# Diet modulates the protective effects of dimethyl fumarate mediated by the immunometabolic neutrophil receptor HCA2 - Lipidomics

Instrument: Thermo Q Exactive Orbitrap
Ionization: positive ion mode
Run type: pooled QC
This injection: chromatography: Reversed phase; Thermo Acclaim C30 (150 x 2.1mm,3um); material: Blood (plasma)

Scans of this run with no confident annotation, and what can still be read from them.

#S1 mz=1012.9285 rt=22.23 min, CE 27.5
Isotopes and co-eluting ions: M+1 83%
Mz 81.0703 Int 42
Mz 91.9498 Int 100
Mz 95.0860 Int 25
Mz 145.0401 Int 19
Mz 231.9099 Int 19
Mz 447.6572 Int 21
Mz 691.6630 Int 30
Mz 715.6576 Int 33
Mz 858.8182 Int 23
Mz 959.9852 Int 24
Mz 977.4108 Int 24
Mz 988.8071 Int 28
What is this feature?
Tentative composition C65H122NO6+. Some main peaks are unassigned, so the spectrum may be mixed.

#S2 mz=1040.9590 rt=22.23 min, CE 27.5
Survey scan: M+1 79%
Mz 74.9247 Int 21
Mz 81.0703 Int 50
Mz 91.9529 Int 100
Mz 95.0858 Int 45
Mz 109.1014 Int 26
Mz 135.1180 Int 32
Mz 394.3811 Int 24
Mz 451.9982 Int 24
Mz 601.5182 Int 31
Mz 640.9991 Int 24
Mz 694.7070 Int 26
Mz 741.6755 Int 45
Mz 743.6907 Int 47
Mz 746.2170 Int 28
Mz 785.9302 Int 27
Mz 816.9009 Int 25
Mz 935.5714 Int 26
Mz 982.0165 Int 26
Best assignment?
Tentative composition C67H126NO6+. Likely class: Glycerolipids.
Assigned peaks: 81.0703 C6H9+ | 95.0858 C7H11+ | 109.1014 C8H13+ | 135.1180 C10H15+ | 601.5182 C39H69O4+ | 694.7070 C45H92NO3+ | 741.6755 C49H89O4+ | 743.6907 C49H91O4+

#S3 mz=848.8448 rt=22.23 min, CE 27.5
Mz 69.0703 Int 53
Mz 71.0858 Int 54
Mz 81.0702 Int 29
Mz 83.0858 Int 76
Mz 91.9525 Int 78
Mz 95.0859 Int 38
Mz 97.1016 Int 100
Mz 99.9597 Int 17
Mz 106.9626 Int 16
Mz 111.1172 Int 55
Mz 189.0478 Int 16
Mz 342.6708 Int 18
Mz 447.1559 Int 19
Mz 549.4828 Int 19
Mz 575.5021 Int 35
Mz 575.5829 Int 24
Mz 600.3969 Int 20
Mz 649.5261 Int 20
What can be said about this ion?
Tentative composition C55H110NO4+. Another ion of the same compound would help confirm this.
Assigned peaks: 69.0703 C5H9+ | 71.0858 C5H11+ | 81.0702 C6H9+ | 83.0858 C6H11+ | 95.0859 C7H11+ | 97.1016 C7H13+ | 111.1172 C8H15+ | 575.5829 C39H75O2+

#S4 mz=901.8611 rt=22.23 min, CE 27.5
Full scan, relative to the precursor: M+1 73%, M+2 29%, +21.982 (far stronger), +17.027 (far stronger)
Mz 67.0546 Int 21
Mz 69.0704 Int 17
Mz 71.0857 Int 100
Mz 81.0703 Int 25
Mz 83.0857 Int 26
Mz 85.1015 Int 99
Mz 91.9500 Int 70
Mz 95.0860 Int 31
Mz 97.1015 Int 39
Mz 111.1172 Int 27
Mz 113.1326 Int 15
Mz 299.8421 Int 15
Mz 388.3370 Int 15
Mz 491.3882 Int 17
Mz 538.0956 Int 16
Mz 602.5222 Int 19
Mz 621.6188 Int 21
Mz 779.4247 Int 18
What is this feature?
Small ions: 113.1326 C8H17+, 111.1172 C8H15+, 97.1015 C7H13+, 95.0860 C7H11+, 85.1015 C6H13+, 83.0857 C6H11+, 81.0703 C6H9+, 71.0857 C5H11+, 69.0704 C5H9+, 67.0546 C5H7+.

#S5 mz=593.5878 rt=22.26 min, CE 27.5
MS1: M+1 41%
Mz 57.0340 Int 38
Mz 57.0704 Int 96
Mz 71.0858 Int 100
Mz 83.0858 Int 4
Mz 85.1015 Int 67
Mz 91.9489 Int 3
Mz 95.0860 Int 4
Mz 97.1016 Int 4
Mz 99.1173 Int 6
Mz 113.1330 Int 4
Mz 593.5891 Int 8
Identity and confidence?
Candidate ion formulas, none certain: C39H77O3+ 0.83. The first would be C39H76O3 as [M+H]+. Under C39H77O3+: fragment formulas: 99.1173 C7H15+, 85.1015 C6H13+, 83.0858 C6H11+, 71.0858 C5H11+, 57.0704 C4H9+, 57.0340 C3H5O+.

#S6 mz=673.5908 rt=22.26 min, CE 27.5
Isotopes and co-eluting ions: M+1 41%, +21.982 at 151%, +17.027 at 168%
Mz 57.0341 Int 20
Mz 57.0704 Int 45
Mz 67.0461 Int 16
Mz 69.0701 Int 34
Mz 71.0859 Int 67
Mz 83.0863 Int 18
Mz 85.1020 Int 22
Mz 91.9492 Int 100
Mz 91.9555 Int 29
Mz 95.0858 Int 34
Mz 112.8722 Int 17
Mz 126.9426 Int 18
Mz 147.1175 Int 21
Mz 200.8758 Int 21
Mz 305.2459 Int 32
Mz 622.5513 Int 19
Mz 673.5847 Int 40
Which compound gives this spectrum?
Tentative composition C47H77O2+. Another ion of the same compound would help confirm this.
Assigned peaks: 57.0341 C3H5O+ | 57.0704 C4H9+ | 69.0701 C5H9+ | 71.0859 C5H11+ | 83.0863 C6H11+ | 85.1020 C6H13+ | 95.0858 C7H11+ | 147.1175 C11H15+ | 305.2459 C20H33O2+

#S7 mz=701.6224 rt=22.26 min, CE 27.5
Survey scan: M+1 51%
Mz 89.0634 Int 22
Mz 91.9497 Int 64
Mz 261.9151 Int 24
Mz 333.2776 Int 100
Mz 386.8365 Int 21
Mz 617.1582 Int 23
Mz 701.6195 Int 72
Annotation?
Tentative composition C47H82NaO2+. Another ion of the same compound would help confirm this.

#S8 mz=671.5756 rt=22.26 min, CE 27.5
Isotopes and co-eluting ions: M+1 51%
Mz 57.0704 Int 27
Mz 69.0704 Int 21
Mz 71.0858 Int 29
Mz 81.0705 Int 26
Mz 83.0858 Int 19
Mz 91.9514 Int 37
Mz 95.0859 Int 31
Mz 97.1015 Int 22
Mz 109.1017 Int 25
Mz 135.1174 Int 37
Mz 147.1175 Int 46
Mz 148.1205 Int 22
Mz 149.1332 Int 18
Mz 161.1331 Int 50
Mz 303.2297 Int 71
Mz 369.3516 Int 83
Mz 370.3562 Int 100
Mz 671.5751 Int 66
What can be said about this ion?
A weak lead: CE 18:2, C45H76O2, [M+Na]+. Another ion of the same compound would help confirm this.
Assigned peaks: 57.0704 C4H9+ | 69.0704 C5H9+ | 71.0858 C5H11+ | 81.0705 C6H9+ | 83.0858 C6H11+ | 95.0859 C7H11+ | 97.1015 C7H13+ | 109.1017 C8H13+ | 135.1174 C10H15+ | 147.1175 C11H15+ | 149.1332 C11H17+ | 161.1331 C12H17+ | 303.2297 C18H32NaO2+ | 671.5751 precursor

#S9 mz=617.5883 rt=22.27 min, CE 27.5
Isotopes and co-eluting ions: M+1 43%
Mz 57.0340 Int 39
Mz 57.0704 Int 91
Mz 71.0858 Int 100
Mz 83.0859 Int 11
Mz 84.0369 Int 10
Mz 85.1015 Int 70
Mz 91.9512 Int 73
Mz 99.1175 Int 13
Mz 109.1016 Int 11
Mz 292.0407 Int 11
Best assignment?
Small ions: 109.1016 C8H13+, 99.1175 C7H15+, 85.1015 C6H13+, 83.0859 C6H11+, 71.0858 C5H11+, 57.0704 C4H9+, 57.0340 C3H5O+.

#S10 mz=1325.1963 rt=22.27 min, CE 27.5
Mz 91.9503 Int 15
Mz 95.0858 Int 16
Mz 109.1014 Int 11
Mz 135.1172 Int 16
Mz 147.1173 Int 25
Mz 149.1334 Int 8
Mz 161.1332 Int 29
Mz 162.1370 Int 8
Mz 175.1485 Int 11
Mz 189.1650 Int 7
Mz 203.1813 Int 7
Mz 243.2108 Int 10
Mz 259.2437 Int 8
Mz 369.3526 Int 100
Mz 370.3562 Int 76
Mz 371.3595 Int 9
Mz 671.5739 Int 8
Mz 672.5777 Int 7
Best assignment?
Tentative composition C90H156NaO4+. The selected precursor is its M+1 isotope peak. The spectrum may be mixed.

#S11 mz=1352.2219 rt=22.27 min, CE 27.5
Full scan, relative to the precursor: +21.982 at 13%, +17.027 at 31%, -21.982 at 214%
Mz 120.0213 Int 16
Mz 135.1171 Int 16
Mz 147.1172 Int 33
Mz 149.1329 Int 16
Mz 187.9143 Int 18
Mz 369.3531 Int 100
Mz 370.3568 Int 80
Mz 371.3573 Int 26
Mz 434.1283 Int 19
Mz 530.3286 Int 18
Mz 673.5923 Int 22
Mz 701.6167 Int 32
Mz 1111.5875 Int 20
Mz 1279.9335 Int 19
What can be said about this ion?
Small ions: 149.1329 C11H17+, 147.1172 C11H15+, 135.1171 C10H15+.

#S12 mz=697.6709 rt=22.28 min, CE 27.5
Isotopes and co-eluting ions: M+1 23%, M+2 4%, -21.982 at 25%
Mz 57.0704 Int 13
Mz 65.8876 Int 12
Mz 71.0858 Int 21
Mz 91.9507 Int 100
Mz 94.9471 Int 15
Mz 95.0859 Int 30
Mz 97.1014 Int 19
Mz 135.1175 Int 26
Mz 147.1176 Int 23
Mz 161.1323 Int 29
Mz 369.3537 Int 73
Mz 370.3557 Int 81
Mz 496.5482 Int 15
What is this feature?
Tentative composition C47H86NO2+. Likely class: Steroids and steroid derivatives. The selected precursor is its M+1 isotope peak.

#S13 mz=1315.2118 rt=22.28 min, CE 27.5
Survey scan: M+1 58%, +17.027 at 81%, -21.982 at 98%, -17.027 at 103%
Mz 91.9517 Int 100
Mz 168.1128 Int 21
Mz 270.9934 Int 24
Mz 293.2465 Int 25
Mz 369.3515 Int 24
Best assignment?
Ion formula C90H156NO4+; adduct and structure open. Another ion of the same compound would help confirm this. Some main peaks are unassigned, so the spectrum may be mixed.

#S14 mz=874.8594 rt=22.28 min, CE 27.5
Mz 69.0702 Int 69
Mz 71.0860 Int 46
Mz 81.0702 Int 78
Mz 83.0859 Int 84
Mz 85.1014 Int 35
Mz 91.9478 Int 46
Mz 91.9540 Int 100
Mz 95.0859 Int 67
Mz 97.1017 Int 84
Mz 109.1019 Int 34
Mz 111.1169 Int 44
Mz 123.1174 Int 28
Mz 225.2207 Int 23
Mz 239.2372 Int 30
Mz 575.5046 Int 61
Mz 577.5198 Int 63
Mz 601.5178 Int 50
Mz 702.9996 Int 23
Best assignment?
Small ions: 123.1174 C9H15+, 111.1169 C8H15+, 109.1019 C8H13+, 97.1017 C7H13+, 95.0859 C7H11+, 85.1014 C6H13+, 83.0859 C6H11+, 81.0702 C6H9+, 71.0860 C5H11+, 69.0702 C5H9+. The spectrum may be mixed.

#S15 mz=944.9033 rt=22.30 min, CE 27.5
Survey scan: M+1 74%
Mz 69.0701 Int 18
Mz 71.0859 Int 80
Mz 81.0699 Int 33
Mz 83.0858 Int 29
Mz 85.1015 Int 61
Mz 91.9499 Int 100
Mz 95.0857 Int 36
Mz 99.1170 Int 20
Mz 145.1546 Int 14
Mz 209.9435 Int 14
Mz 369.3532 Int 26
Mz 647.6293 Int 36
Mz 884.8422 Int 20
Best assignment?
Tentative composition C61H118NO5+. This scan alone may not settle the call.
Assigned peaks: 69.0701 C5H9+ | 71.0859 C5H11+ | 81.0699 C6H9+ | 83.0858 C6H11+ | 85.1015 C6H13+ | 95.0857 C7H11+ | 99.1170 C7H15+ | 369.3532 C27H45+ | 884.8422 C58H110NO4+ (loss of C3H8O)

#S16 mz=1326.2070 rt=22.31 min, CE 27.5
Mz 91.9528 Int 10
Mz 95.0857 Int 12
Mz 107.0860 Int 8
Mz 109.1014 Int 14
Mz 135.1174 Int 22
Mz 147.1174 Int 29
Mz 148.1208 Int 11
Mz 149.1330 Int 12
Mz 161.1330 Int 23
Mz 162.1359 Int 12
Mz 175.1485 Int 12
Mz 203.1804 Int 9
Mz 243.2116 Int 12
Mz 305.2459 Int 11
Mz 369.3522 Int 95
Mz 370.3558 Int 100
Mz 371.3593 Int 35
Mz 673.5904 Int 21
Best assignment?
Tentative composition C90H156NaO4+. The selected precursor is its M+2 isotope peak. The spectrum may be mixed.

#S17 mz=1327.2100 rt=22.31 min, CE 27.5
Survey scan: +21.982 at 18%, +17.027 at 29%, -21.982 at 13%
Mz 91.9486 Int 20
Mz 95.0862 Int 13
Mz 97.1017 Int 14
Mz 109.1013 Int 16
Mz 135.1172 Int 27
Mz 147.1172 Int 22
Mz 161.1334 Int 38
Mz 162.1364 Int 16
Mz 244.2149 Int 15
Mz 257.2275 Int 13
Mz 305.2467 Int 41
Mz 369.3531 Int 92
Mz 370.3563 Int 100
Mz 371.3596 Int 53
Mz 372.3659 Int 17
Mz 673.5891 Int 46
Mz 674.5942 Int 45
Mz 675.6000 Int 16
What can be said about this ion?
Small ions: 161.1334 C12H17+, 147.1172 C11H15+, 135.1172 C10H15+, 109.1013 C8H13+, 97.1017 C7H13+, 95.0862 C7H11+.

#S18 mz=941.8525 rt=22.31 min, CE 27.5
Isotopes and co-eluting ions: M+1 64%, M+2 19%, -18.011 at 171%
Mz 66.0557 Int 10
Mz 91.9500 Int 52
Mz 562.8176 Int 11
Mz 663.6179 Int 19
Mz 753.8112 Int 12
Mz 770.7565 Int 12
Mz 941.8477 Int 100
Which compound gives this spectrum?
Tentative composition C59H114NaO6+. Another ion of the same compound would help confirm this.

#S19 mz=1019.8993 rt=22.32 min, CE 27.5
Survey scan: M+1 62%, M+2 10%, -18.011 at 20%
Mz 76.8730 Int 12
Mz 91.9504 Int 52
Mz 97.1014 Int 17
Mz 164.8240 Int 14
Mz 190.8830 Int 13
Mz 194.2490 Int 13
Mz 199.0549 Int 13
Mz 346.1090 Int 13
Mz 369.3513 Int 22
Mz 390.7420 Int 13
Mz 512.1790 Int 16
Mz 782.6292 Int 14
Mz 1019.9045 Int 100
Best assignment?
Tentative composition C65H120NaO6+. Another ion of the same compound would help confirm this.

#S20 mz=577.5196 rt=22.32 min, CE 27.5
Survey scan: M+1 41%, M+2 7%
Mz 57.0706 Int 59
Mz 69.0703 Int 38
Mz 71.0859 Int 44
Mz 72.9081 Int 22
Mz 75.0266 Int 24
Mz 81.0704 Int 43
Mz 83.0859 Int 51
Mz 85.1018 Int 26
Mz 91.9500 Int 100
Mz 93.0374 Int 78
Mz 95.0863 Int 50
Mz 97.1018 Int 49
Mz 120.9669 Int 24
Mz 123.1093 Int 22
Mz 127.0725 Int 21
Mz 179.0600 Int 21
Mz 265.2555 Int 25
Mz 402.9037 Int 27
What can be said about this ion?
Tentative composition C37H69O4+.

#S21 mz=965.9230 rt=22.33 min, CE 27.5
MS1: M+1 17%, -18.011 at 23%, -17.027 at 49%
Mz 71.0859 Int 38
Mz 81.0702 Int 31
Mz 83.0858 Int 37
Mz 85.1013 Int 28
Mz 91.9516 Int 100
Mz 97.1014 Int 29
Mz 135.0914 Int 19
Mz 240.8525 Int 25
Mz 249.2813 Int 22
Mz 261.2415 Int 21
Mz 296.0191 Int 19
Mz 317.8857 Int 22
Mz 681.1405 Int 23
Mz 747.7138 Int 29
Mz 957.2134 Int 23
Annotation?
Ion formula C60H121N2O6+; adduct and structure open. Another ion of the same compound would help confirm this.

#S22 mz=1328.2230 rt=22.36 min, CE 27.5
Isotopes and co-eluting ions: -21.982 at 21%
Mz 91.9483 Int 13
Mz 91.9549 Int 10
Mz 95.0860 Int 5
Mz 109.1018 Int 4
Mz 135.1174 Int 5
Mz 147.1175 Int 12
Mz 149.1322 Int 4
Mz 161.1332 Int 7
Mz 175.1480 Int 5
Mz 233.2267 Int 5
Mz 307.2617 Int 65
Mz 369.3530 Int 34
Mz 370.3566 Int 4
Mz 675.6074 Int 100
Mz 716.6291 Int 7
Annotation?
Tentative composition C90H160NaO4+. Some main peaks are unassigned, so the spectrum may be mixed.

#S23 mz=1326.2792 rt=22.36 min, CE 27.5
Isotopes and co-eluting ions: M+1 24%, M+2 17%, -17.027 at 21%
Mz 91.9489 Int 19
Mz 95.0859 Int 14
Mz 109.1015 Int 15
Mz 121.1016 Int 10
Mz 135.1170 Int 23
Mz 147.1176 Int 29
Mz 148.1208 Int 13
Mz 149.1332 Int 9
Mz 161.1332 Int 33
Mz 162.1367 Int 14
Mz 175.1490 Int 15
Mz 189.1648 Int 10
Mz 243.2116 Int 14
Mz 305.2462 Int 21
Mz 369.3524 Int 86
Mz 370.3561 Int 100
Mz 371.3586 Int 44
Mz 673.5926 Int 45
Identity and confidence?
Small ions: 161.1332 C12H17+, 149.1332 C11H17+, 147.1176 C11H15+, 121.1016 C9H13+, 109.1015 C8H13+, 95.0859 C7H11+.

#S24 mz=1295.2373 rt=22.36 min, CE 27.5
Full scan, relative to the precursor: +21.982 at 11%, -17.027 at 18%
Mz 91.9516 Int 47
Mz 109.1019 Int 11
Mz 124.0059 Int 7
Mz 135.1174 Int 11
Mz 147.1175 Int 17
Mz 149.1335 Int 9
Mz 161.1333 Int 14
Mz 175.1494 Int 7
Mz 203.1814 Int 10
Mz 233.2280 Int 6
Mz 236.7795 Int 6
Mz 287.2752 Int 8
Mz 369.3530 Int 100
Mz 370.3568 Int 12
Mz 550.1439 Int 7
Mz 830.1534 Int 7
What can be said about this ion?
Small ions: 161.1333 C12H17+, 149.1335 C11H17+, 147.1175 C11H15+, 135.1174 C10H15+, 109.1019 C8H13+.

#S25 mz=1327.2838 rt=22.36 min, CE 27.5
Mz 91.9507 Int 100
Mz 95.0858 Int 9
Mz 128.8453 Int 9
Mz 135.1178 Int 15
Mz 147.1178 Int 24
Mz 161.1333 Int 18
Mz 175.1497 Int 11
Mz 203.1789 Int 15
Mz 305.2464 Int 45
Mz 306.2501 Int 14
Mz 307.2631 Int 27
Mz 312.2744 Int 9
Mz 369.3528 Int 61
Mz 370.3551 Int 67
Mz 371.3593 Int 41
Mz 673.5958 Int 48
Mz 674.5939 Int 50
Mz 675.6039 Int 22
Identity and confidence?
Small ions: 161.1333 C12H17+, 147.1178 C11H15+, 135.1178 C10H15+, 95.0858 C7H11+. The spectrum may be mixed.
